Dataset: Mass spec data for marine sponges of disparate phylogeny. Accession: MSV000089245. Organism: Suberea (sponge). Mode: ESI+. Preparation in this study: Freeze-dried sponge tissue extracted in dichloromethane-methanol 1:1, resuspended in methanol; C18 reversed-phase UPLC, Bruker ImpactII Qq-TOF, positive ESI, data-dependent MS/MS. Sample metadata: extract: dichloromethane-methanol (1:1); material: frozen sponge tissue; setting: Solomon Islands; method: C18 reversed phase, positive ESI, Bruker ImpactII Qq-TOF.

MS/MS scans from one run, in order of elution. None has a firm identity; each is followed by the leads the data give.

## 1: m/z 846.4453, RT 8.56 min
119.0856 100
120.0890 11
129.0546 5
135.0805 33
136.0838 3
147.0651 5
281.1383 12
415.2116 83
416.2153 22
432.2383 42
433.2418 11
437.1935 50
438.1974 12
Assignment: Fragments with one fitting formula: 135.0805 C9H11O+, 129.0546 C6H9O3+, 119.0856 C9H11+.

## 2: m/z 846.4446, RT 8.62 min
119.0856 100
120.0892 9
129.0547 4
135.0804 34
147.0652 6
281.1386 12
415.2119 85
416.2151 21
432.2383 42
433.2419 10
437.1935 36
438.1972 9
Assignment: Fragments with one fitting formula: 135.0804 C9H11O+, 119.0856 C9H11+.

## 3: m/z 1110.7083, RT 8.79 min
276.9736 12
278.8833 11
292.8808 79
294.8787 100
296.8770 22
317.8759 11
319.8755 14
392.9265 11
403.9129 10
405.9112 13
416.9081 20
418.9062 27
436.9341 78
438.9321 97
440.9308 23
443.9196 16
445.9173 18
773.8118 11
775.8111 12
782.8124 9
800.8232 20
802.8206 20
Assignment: Unknown.

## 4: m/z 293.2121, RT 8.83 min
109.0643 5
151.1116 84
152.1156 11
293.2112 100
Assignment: Best ion formula, uncertain: C18H29O3+. A better scan would help confirm this.
Peaks: 293.2112 C18H29O3+ (precursor); 151.1116 C10H15O+; 109.0643 C7H9O+
Candidates for C18H28O3 [M+H]+, with the chance of each: Mueggelone, CCC=CCC1OC1C=CC1CCCCCCCC(=O)O1 0.15; other 0.85

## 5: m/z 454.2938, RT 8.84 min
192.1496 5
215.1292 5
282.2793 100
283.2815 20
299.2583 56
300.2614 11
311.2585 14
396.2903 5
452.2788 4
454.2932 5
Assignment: Tentatively GPNAE 16:0, CCCCCCCCCCCCCCCC(=O)NCCOP(=O)(O)OCC(O)CO or a related isomer (C21H44NO7P, [M+H]+). Likely class: Glycerophospholipids. A better scan would help confirm this.
Peaks: 454.2932 C21H45NO7P+ (precursor); 311.2585 C19H35O3+; 299.2583 C18H35O3+; 282.2793 C18H36NO+
Candidates for C21H44NO7P [M+H]+, with the chance of each: GPNAE 16:0, CCCCCCCCCCCCCCCC(=O)NCCOP(=O)(O)OCC(O)CO 0.60; other 0.40

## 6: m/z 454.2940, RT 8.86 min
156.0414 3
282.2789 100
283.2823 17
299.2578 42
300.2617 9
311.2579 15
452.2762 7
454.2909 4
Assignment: Tentatively GPNAE 16:0, CCCCCCCCCCCCCCCC(=O)NCCOP(=O)(O)OCC(O)CO or a related isomer (C21H44NO7P, [M+H]+). Likely class: Glycerophospholipids. A better scan would help confirm this.
Peaks: 454.2909 C21H45NO7P+ (precursor); 311.2579 C19H35O3+; 299.2578 C18H35O3+; 282.2789 C18H36NO+
Candidates for C21H44NO7P [M+H]+, with the chance of each: GPNAE 16:0, CCCCCCCCCCCCCCCC(=O)NCCOP(=O)(O)OCC(O)CO 0.28; CCCCCCCCCCCCCCCC(=O)C(CN)OP(=O)(O)OCC(O)CO 0.08; CCC(C)CCCCCCCCCCC(=O)OCC(O)COP(=O)(O)OCCNC 0.07; other 0.57

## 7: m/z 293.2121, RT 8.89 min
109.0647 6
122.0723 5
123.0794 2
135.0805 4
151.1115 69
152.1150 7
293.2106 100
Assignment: Best ion formula, uncertain: C18H29O3+. A better scan would help confirm this.
Peaks: 293.2106 C18H29O3+ (precursor); 151.1115 C10H15O+; 135.0805 C9H11O+; 109.0647 C7H9O+
Candidates for C18H28O3 [M+H]+, with the chance of each: Mueggelone, CCC=CCC1OC1C=CC1CCCCCCCC(=O)O1 0.15; other 0.85

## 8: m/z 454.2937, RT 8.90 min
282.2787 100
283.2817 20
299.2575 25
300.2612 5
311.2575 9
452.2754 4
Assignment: Tentatively GPNAE 16:0, CCCCCCCCCCCCCCCC(=O)NCCOP(=O)(O)OCC(O)CO or a related isomer (C21H44NO7P, [M+H]+). Likely class: Glycerophospholipids. A better scan would help confirm this.
Peaks: 311.2575 C19H35O3+; 299.2575 C18H35O3+; 282.2787 C18H36NO+
Candidates for C21H44NO7P [M+H]+, with the chance of each: GPNAE 16:0, CCCCCCCCCCCCCCCC(=O)NCCOP(=O)(O)OCC(O)CO 0.28; CCCCCCCCCCCCCCCC(=O)C(CN)OP(=O)(O)OCC(O)CO 0.08; CCC(C)CCCCCCCCCCC(=O)OCC(O)COP(=O)(O)OCCNC 0.07; other 0.57

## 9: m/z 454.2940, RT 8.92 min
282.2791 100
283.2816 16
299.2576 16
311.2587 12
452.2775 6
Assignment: Tentatively GPNAE 16:0, CCCCCCCCCCCCCCCC(=O)NCCOP(=O)(O)OCC(O)CO or a related isomer (C21H44NO7P, [M+H]+). Likely class: Glycerophospholipids.
Peaks: 311.2587 C19H35O3+; 299.2576 C18H35O3+; 282.2791 C18H36NO+
Candidates for C21H44NO7P [M+H]+, with the chance of each: GPNAE 16:0, CCCCCCCCCCCCCCCC(=O)NCCOP(=O)(O)OCC(O)CO 0.65; other 0.35

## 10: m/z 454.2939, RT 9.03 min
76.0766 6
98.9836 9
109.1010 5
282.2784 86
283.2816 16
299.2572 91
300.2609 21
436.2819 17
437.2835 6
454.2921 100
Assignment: Best ion formula, uncertain: C21H45NO7P+. Likely class: Glycerophospholipids.
Peaks: 454.2921 C21H45NO7P+ (precursor); 436.2819 C21H43NO6P+ (H2O lost); 299.2572 C18H35O3+; 282.2784 C18H36NO+; 109.1010 C8H13+; 98.9836 H4O4P+; 76.0766 C3H10NO+
Candidates for C21H44NO7P [M+H]+, with the chance of each: CCC(C)CCCCCCCCCCC(=O)OCC(O)COP(=O)(O)OCCNC 0.16; CCCCCCCCCCCCCCC(=O)OCC(O)COP(=O)(O)OCCNC (in silico) 0.05; GPNAE 16:0, CCCCCCCCCCCCCCCC(=O)NCCOP(=O)(O)OCC(O)CO 0.03; other 0.76

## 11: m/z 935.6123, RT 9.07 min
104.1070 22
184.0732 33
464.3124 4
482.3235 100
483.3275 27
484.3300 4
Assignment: Best ion formula, uncertain: C44H93N2O14P2+. This ion alone may not settle the call.
Peaks: 482.3235 C23H49NO7P+; 464.3124 C23H47NO6P+; 184.0732 C5H15NO4P+; 104.1070 C5H14NO+

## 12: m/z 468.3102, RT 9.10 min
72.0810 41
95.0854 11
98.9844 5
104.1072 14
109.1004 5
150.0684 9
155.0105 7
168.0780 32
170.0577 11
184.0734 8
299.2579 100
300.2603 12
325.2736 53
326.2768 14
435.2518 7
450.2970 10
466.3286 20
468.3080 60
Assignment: Composition C22H47NO7P+; not identified further. Likely class: Glycerophospholipids. A better scan would help confirm this.
Peaks: 468.3080 C22H47NO7P+ (precursor); 450.2970 C22H45NO6P+ (H2O lost); 325.2736 C20H37O3+; 299.2579 C18H35O3+; 184.0734 C5H15NO4P+; 170.0577 C4H13NO4P+; 168.0780 C5H15NO3P+; 155.0105 C3H8O5P+; 109.1004 C8H13+; 104.1072 C5H14NO+; 98.9844 H4O4P+; 95.0854 C7H11+; 72.0810 C4H10N+

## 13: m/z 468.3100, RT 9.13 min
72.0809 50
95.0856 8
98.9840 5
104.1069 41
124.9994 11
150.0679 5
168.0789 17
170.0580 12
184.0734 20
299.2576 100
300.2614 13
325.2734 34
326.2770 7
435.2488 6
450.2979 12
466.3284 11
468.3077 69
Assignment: Composition C22H47NO7P+; not identified further. Likely class: Glycerophospholipids. A better scan would help confirm this.
Peaks: 468.3077 C22H47NO7P+ (precursor); 450.2979 C22H45NO6P+ (H2O lost); 325.2734 C20H37O3+; 299.2576 C18H35O3+; 184.0734 C5H15NO4P+; 170.0580 C4H13NO4P+; 168.0789 C5H15NO3P+; 124.9994 C2H6O4P+; 104.1069 C5H14NO+; 98.9840 H4O4P+; 95.0856 C7H11+; 72.0809 C4H10N+

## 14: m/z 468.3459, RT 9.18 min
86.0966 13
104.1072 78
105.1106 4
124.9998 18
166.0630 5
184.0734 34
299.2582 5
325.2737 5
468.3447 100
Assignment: Probably LPC O-15:0, C23H50NO6P, as [M+H]+.
Peaks: 468.3447 C23H51NO6P+ (precursor); 325.2737 C20H37O3+; 299.2582 C18H35O3+; 184.0734 C5H15NO4P+; 166.0630 C5H13NO3P+; 124.9998 C2H6O4P+; 104.1072 C5H14NO+; 86.0966 C5H12N+

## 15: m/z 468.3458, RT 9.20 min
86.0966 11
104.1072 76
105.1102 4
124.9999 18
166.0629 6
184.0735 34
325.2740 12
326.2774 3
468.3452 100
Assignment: Probably LPC O-15:0, C23H50NO6P, as [M+H]+.
Peaks: 468.3452 C23H51NO6P+ (precursor); 325.2740 C20H37O3+; 184.0735 C5H15NO4P+; 166.0629 C5H13NO3P+; 124.9999 C2H6O4P+; 104.1072 C5H14NO+; 86.0966 C5H12N+

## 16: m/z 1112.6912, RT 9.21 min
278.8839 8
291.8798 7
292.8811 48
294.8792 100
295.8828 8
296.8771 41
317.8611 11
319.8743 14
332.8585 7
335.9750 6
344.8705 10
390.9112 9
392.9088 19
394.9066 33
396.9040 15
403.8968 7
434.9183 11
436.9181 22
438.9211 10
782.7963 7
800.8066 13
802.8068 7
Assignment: No annotation.

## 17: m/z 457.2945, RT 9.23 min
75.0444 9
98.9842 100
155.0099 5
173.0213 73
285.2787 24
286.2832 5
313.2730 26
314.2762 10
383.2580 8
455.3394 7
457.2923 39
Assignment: Probably LPG O-15:0, C21H45O8P, as [M+H]+.
Peaks: 457.2923 C21H46O8P+ (precursor); 313.2730 C19H37O3+; 285.2787 C18H37O2+; 173.0213 C3H10O6P+; 155.0099 C3H8O5P+; 98.9842 H4O4P+; 75.0444 C3H7O2+

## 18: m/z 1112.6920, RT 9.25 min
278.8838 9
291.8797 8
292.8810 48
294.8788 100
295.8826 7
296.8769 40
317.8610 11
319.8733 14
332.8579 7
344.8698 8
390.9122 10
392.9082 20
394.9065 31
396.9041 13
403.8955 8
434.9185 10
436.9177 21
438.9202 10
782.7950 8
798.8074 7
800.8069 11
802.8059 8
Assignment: No confident match or formula.

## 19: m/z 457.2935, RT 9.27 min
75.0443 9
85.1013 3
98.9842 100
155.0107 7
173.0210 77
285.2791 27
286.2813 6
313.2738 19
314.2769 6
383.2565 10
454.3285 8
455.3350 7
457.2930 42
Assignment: Probably LPG O-15:0, C21H45O8P, as [M+H]+.
Peaks: 457.2930 C21H46O8P+ (precursor); 383.2565 C18H40O6P+ (C3H6O2 lost); 313.2738 C19H37O3+; 285.2791 C18H37O2+; 173.0210 C3H10O6P+; 155.0107 C3H8O5P+; 98.9842 H4O4P+; 75.0443 C3H7O2+

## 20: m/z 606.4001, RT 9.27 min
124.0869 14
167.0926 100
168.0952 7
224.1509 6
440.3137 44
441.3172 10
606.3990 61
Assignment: Fragments with one fitting formula: 124.0869 C6H10N3+.

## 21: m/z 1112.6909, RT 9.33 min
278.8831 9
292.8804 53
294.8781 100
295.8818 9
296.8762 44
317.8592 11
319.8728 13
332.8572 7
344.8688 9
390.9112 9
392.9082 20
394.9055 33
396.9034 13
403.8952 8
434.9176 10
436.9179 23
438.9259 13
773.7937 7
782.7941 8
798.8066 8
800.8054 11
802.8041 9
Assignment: No confident match or formula.

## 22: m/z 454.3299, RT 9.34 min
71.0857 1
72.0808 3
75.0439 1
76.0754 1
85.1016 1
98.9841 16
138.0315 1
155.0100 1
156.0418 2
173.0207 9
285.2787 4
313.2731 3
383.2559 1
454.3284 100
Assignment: Tentatively CCCCCCCCCCCCCCCCOCC(O)COP(=O)(O)OCCNC or a related isomer (C22H48NO6P, [M+H]+). Likely class: Glycerophospholipids.
Peaks: 454.3284 C22H49NO6P+ (precursor); 383.2559 C18H40O6P+ (C4H9N lost); 313.2731 C19H37O3+; 285.2787 C18H37O2+; 173.0207 C3H10O6P+; 156.0418 C3H11NO4P+; 155.0100 C3H8O5P+; 138.0315 C3H9NO3P+; 98.9841 H4O4P+; 85.1016 C6H13+; 76.0754 C3H10NO+; 75.0439 C3H7O2+; 72.0808 C4H10N+; 71.0857 C5H11+
Candidates for C22H48NO6P [M+H]+, with the chance of each: CCCCCCCCCCCCCCCCOCC(O)COP(=O)(O)OCCNC 0.21; other 0.79
